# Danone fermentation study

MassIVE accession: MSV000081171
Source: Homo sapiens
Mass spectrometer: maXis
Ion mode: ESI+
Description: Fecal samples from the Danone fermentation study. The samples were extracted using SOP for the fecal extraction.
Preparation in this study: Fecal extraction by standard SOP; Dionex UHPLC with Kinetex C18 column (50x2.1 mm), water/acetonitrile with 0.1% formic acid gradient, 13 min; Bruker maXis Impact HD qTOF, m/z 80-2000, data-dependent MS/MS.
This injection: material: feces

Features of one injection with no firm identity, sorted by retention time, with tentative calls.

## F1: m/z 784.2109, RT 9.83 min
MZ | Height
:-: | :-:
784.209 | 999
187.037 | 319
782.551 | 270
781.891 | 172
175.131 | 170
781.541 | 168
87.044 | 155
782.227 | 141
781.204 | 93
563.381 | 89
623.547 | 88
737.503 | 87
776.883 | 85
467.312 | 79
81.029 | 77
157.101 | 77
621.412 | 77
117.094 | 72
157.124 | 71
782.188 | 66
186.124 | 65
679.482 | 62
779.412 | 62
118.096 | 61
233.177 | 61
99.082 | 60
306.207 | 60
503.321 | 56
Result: Low-mass fragments fit 157.101 C12H13+, 87.044 C4H7O2+. No confident formula. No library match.

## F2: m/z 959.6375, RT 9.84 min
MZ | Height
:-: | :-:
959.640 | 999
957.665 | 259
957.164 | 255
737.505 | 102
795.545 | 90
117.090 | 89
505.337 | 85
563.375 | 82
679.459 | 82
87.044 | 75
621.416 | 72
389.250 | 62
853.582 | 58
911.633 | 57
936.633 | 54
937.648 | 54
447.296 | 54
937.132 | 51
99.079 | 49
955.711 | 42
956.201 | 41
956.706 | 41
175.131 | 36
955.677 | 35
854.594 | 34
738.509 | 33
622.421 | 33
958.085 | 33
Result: Losses from the precursor: CH4S to 911.633. Low-mass fragments fit 87.044 C4H7O2+. No confident formula. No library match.

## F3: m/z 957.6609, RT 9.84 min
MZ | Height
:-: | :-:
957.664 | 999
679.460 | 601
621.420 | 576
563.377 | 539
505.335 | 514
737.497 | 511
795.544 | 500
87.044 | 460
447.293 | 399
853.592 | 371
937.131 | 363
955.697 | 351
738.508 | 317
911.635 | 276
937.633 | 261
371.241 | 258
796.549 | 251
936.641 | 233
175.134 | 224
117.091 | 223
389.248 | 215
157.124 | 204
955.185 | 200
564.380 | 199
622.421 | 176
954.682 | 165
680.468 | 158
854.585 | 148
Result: Low-mass fragments fit 117.091 C6H13O2+, 87.044 C4H7O2+. No confident formula. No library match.

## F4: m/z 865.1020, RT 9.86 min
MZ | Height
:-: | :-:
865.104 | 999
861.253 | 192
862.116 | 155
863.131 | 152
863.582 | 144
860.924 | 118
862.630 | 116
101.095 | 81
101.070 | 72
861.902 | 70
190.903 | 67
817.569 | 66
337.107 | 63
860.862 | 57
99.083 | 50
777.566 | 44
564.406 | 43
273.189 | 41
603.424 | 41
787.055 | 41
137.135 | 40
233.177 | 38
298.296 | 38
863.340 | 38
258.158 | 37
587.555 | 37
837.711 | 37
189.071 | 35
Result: Losses from the precursor: C6H6 to 787.055. Low-mass fragments fit 101.070 C4H9N2O+. No confident formula. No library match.

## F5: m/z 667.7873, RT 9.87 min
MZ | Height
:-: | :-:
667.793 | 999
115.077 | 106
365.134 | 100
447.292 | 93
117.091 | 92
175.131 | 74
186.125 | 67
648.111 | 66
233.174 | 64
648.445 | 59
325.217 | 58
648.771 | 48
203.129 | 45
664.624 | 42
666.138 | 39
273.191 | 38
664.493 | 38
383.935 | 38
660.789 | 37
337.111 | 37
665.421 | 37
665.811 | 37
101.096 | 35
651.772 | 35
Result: Likely inorganic or metal-containing ion. A better scan would help confirm this. Estimated probability 0.71.

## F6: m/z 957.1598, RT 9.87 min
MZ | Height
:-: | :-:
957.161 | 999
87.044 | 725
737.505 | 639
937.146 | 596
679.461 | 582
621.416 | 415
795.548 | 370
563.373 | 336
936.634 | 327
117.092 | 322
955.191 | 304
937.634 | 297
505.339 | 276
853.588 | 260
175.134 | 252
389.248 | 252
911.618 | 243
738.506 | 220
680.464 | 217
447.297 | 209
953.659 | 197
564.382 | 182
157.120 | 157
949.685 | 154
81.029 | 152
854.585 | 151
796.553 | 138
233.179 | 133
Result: Low-mass fragments fit 117.092 C6H13O2+, 87.044 C4H7O2+. No confident formula. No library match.

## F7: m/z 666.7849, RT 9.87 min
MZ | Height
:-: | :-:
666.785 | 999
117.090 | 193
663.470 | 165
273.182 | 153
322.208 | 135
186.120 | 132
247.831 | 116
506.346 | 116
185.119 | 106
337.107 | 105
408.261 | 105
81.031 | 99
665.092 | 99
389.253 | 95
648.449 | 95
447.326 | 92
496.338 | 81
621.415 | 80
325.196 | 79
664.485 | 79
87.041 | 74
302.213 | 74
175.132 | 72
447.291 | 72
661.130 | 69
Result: Likely inorganic or metal-containing ion. A better scan would help confirm this. Estimated probability 0.78.

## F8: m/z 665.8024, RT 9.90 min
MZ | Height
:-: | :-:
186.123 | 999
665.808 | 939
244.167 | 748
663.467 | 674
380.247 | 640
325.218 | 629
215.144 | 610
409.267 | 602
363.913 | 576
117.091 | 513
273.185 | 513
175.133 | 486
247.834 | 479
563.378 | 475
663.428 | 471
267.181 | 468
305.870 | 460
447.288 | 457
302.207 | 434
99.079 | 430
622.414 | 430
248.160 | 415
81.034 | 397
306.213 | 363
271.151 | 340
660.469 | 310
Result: Likely inorganic or metal-containing ion. A better scan would help confirm this. Estimated probability 0.76.

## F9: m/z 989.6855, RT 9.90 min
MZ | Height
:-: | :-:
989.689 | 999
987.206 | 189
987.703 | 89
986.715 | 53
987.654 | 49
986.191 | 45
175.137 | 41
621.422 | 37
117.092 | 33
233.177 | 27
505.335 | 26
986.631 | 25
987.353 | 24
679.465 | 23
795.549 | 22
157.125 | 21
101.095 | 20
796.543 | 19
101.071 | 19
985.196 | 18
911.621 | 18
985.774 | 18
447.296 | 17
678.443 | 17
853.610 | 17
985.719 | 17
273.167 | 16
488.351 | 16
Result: Low-mass fragments fit 117.092 C6H13O2+, 101.071 C4H9N2O+. No confident formula. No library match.

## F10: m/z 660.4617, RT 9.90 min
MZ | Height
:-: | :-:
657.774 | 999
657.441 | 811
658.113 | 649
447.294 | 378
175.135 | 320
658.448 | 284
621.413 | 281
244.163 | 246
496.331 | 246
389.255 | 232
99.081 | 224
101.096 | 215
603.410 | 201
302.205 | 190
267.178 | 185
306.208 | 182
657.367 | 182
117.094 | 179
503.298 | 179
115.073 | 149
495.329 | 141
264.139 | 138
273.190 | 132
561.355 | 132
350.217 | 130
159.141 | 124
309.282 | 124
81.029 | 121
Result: Low-mass fragments fit 101.096 C6H13O+, 99.081 C6H11O+. No confident formula. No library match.

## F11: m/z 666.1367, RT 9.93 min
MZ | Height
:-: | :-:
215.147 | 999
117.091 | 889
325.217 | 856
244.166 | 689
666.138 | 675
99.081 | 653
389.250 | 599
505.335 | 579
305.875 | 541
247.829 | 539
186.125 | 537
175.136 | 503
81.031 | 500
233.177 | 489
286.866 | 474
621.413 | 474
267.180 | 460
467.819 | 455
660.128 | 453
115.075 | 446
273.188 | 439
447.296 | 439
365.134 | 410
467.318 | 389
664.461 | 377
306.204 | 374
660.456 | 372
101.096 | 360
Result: Likely inorganic or metal-containing ion. A better scan would help confirm this. Estimated probability 0.71.

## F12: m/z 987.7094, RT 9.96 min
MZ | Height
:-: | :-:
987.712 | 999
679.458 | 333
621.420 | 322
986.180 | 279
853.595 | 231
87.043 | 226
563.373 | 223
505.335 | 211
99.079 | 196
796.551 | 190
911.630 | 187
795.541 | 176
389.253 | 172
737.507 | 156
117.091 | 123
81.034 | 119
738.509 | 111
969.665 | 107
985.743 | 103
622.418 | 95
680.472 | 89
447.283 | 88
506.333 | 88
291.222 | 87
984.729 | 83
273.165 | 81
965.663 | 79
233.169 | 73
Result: Low-mass fragments fit 117.091 C6H13O2+, 81.034 C5H5O+. No confident formula. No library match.

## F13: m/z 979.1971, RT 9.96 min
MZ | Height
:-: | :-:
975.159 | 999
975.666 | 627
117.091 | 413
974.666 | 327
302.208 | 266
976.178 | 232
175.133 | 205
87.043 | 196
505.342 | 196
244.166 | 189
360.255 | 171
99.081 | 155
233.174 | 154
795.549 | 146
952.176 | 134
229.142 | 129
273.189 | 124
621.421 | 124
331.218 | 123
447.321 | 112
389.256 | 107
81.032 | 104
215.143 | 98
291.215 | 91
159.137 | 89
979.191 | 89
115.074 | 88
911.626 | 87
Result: Low-mass fragments fit 117.091 C6H13O2+, 99.081 C6H11O+. No confident formula. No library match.

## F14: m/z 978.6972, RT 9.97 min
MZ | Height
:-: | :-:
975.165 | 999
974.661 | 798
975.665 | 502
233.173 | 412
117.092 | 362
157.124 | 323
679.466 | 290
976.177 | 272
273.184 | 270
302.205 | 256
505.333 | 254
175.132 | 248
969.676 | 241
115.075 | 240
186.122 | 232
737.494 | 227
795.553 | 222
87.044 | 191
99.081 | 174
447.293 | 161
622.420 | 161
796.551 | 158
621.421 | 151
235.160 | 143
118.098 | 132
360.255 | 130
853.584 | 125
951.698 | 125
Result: Low-mass fragments fit 117.092 C6H13O2+, 87.044 C4H7O2+. No confident formula. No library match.

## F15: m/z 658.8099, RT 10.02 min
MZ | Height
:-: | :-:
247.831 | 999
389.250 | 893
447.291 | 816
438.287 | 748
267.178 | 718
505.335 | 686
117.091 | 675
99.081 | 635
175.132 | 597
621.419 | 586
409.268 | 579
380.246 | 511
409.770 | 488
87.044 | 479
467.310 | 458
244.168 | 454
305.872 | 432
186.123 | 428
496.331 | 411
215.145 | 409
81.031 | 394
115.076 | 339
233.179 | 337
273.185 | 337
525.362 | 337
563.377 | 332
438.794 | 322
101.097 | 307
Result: Low-mass fragments fit 117.091 C6H13O2+, 101.097 C6H13O+, 87.044 C4H7O2+. No confident formula. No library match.

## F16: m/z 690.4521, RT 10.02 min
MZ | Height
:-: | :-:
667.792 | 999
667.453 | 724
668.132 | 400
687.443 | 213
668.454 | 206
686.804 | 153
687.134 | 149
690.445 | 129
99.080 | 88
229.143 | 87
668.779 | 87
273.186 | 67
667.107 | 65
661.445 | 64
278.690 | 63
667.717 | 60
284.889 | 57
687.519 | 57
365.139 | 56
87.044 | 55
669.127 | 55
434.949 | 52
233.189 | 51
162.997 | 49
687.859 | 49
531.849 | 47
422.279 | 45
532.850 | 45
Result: Low-mass fragments fit 99.080 C6H11O+, 87.044 C4H7O2+. No confident formula. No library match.

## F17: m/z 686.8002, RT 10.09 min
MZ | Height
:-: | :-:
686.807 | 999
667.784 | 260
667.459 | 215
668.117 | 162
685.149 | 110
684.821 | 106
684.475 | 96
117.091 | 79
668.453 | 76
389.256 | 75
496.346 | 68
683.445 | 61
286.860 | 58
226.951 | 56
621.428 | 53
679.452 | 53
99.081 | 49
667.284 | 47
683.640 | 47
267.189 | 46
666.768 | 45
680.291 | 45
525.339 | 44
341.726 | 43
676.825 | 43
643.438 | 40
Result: Low-mass fragments fit 117.091 C6H13O2+, 99.081 C6H11O+. No confident formula. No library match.

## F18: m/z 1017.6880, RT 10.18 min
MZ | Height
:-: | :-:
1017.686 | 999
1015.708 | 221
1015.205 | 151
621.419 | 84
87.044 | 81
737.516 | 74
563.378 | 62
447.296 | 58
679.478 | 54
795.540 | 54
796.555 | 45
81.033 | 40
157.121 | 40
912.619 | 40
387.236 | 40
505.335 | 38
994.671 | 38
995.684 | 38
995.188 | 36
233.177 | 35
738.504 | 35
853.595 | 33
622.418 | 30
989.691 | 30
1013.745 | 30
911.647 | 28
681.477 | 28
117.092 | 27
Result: Losses from the precursor: CO to 989.691. Low-mass fragments fit 87.044 C4H7O2+. No confident formula. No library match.

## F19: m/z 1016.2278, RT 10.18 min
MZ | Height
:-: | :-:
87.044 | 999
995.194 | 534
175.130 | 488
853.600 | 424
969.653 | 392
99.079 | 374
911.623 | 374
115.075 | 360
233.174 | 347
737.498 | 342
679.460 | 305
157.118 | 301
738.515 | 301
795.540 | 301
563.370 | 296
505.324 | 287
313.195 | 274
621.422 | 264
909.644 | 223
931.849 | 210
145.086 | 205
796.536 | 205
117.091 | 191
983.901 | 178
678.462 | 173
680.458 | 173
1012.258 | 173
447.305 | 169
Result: Low-mass fragments fit 145.086 C7H13O3+, 87.044 C4H7O2+. No confident formula. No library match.
